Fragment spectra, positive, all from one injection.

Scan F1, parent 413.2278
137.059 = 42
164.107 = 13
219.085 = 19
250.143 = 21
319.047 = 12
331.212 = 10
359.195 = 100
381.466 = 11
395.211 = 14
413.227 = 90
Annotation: Mass differences fit 3 H2O to 359.195. Formula: undetermined. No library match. RT 1.8 min.

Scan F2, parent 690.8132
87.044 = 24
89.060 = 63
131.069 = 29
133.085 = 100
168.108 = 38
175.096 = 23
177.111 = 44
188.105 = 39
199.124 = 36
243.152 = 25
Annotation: Fragments with one fitting formula: 89.060 C4H9O2+, 87.044 C4H7O2+. Possible markers: 89.060 (polyethylene glycol unit). Formula: undetermined. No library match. RT 4.3 min.

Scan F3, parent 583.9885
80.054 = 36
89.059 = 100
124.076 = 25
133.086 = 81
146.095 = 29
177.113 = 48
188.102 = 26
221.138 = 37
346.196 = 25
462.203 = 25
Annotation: Fragments with one fitting formula: 89.059 C4H9O2+. Possible markers: 89.059 (polyethylene glycol unit). Formula: undetermined. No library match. RT 4.3 min.

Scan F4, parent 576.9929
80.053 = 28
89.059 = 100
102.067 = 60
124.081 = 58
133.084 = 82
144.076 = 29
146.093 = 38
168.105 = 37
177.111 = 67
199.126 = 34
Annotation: Fragments with one fitting formula: 89.059 C4H9O2+. Possible markers: 89.059 (polyethylene glycol unit). Formula: undetermined. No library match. RT 4.3 min.

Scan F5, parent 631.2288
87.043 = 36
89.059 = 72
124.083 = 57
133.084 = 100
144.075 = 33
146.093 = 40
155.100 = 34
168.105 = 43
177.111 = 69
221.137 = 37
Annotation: Fragments with one fitting formula: 89.059 C4H9O2+, 87.043 C4H7O2+. Possible markers: 89.059 (polyethylene glycol unit). Formula: undetermined. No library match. RT 4.3 min.

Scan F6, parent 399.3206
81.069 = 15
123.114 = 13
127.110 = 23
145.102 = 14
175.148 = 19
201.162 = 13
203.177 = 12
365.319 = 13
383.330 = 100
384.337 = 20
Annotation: Fragments with one fitting formula: 145.102 C11H13+, 81.069 C6H9+. Ranked ion formulas (unconfirmed): C22H43N2O4+ 0.14. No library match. RT 5.3 min.

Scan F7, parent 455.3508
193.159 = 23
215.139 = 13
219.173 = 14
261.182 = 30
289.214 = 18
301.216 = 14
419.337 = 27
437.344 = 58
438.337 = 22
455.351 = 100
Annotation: The ion is C30H47O3+. RT 5.6 min.

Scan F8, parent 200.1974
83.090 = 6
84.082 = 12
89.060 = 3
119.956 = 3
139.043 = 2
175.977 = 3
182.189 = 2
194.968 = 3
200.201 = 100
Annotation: Formula: undetermined. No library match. RT 6.4 min.

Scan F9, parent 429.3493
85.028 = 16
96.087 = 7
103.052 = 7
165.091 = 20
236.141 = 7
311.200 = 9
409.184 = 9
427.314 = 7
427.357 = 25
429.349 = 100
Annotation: Best ion formula, uncertain: C25H46N2NaO2+. Another ion of the same compound would help confirm this. RT 6.5 min.

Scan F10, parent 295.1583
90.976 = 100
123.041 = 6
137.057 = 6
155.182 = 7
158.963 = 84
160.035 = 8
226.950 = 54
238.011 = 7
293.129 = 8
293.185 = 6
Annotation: Likely inorganic or metal-containing ion. Confidence 0.80. RT 9.8 min.

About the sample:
Source: Homo sapiens
Instrument: impact
Run details: extract: ethanol-water (9:1); method: C18 reverse phase, ESI positive, Maxis Impact HD; material: feces; time: day 2; clinical group: healthy
Study: Malawi Legume Study
Tags: Stool, metabolomics
MassIVE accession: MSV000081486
